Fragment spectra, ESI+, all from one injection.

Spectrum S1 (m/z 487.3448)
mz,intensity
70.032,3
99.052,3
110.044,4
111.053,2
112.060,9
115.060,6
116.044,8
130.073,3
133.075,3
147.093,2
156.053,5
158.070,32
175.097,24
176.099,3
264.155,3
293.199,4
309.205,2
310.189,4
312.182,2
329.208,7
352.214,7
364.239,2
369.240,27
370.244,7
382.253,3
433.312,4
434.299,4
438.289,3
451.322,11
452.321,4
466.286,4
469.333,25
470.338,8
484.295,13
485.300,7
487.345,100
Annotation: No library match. Formula: undetermined. Losses from the precursor: H2O to 469.333, 2 H2O to 451.322, 3 H2O to 433.312. Low-mass fragments fit 133.075 C8H9N2+. RT = 3.3 min

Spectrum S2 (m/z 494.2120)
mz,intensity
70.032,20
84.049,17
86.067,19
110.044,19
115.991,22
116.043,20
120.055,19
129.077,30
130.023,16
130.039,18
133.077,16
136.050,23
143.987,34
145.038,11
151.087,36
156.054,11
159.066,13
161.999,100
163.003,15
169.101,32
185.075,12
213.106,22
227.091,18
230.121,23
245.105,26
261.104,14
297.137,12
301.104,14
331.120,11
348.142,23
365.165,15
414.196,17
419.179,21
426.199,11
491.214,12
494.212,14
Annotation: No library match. Formula: undetermined. Losses from the precursor: C2H5NO2 to 419.179. Low-mass fragments fit 169.101 C13H13+, 120.055 C6H6N3+. RT = 2.8 min

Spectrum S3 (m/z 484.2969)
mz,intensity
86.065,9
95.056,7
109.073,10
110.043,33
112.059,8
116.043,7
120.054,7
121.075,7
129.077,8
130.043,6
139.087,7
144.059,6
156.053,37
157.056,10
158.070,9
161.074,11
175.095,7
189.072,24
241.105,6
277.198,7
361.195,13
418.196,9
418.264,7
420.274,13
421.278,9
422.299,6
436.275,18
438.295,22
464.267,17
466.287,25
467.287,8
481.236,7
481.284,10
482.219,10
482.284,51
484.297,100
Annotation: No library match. Formula: undetermined. Losses from the precursor: H2O to 466.287. Low-mass fragments fit 139.087 C7H11N2O+. RT = 3.3 min

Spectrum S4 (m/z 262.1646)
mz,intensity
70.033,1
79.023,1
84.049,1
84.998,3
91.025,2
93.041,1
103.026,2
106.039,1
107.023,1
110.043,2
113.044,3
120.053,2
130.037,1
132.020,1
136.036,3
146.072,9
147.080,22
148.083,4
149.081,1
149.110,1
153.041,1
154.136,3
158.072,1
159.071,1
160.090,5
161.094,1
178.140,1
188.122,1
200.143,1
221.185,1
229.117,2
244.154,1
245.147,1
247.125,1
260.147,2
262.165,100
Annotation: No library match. Ranked ion formulas (unconfirmed): C12H24NO5+ (37% of fragment height). Low-mass fragments fit 106.039 C5H4N3+. RT = 2.8 min

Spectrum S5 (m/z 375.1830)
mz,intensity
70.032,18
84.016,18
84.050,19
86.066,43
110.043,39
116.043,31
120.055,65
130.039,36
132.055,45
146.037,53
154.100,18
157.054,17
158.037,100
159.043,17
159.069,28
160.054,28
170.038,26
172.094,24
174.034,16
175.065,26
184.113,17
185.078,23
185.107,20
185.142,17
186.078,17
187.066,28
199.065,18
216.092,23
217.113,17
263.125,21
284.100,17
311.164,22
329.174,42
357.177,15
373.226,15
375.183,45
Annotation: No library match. Formula: undetermined. Low-mass fragments fit 132.055 C7H6N3+, 120.055 C6H6N3+. RT = 3.0 min

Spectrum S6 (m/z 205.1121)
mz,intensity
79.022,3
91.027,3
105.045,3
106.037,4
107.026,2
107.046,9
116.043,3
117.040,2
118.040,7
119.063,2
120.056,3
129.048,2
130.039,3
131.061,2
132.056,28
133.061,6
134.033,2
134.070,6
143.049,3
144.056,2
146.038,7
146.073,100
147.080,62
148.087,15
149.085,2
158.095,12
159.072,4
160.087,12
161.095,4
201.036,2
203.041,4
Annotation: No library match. Formula: undetermined. RT = 3.2 min

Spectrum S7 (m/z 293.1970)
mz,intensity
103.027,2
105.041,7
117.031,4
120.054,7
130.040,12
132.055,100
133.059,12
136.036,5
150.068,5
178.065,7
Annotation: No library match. Formula: undetermined. Low-mass fragments fit 132.055 C7H6N3+. RT = 3.4 min

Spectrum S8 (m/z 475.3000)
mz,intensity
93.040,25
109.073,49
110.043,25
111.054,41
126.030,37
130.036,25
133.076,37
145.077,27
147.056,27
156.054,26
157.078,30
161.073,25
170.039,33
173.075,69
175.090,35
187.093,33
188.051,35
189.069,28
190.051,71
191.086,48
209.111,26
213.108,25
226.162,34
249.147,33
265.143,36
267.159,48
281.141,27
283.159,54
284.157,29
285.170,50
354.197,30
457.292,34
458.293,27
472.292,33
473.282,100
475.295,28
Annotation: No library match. Formula: undetermined. Low-mass fragments fit 133.076 C8H9N2+. RT = 3.4 min

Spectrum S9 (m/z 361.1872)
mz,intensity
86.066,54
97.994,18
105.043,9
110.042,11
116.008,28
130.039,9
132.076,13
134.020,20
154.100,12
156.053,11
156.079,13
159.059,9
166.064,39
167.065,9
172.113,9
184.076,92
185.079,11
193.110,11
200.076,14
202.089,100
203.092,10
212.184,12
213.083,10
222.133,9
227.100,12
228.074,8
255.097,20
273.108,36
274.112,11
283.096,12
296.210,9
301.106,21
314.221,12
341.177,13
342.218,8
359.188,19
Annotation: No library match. Formula: undetermined. Low-mass fragments fit 172.113 C12H14N+, 130.039 C7H4N3+. RT = 3.1 min

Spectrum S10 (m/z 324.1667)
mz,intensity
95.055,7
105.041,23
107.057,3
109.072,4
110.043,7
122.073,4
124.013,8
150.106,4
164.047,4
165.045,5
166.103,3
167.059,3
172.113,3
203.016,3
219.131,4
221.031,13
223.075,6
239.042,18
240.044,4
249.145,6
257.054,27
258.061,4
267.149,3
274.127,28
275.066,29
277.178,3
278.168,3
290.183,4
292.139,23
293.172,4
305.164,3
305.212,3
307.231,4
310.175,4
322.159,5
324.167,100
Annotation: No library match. Formula: undetermined. Losses from the precursor: CH4O to 292.139. RT = 3.3 min

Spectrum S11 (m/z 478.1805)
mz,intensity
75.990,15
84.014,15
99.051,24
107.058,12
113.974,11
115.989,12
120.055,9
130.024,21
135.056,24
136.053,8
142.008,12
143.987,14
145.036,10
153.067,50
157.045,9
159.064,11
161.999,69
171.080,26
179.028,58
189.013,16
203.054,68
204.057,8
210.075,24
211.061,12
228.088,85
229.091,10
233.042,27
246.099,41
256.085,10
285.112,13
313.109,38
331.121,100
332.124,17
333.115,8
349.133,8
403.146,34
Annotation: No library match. Formula: undetermined. Losses from the precursor: C2H5NO2 to 403.146. Low-mass fragments fit 120.055 C6H6N3+. RT = 3.0 min

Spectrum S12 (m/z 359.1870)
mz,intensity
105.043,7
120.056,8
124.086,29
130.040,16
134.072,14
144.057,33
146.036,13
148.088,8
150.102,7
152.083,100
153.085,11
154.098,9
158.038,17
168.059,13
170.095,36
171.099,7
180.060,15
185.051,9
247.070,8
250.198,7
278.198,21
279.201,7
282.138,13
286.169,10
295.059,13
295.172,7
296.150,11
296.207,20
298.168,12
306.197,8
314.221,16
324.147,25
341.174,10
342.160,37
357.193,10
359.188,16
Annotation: Tentative composition C21H27O5+. This scan alone may not settle the call. RT = 3.3 min

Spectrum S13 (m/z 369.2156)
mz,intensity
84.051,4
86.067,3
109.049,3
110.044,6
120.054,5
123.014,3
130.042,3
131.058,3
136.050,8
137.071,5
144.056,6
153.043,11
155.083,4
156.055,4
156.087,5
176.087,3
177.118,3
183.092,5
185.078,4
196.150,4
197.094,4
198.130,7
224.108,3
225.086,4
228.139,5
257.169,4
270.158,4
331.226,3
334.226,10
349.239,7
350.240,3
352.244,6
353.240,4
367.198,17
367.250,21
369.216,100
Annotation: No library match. Formula: undetermined. Low-mass fragments fit 156.055 C9H6N3+, 109.049 C3H9O4+. RT = 3.4 min

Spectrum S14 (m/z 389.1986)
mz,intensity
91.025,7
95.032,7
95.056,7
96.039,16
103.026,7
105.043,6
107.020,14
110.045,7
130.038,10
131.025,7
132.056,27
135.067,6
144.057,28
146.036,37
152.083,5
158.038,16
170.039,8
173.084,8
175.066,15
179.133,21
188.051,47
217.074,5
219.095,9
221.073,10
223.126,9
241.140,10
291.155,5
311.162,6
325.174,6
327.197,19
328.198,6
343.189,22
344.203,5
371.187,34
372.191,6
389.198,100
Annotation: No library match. Formula: undetermined. Losses from the precursor: H2O to 371.187. Low-mass fragments fit 132.056 C7H6N3+. RT = 3.4 min

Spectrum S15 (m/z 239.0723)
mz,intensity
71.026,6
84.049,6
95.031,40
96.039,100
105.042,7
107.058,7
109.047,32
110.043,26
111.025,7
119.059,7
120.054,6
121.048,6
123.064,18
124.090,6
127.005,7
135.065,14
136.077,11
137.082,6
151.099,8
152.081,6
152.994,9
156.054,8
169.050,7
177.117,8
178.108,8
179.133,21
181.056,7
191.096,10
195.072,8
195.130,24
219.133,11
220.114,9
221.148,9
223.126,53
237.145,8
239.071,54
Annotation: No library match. Formula: undetermined. RT = 2.8 min

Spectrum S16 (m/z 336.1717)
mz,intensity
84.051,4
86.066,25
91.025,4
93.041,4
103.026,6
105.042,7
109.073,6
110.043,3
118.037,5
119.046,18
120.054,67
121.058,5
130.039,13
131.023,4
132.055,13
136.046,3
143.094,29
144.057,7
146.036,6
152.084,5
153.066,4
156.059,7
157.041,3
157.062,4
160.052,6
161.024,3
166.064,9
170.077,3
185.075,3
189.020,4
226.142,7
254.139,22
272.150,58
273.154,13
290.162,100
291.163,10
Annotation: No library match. Formula: undetermined. Low-mass fragments fit 132.055 C7H6N3+, 130.039 C7H4N3+. RT = 2.9 min

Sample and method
Study organism: Several mushrooms species
Instrument: impact HD
This injection: extract: methanol; material: mushroom fruiting body tissue; setting: wild collected, mushroom festival, rural
Dataset: Mount Pisgah Mushrooms 2019 Samples
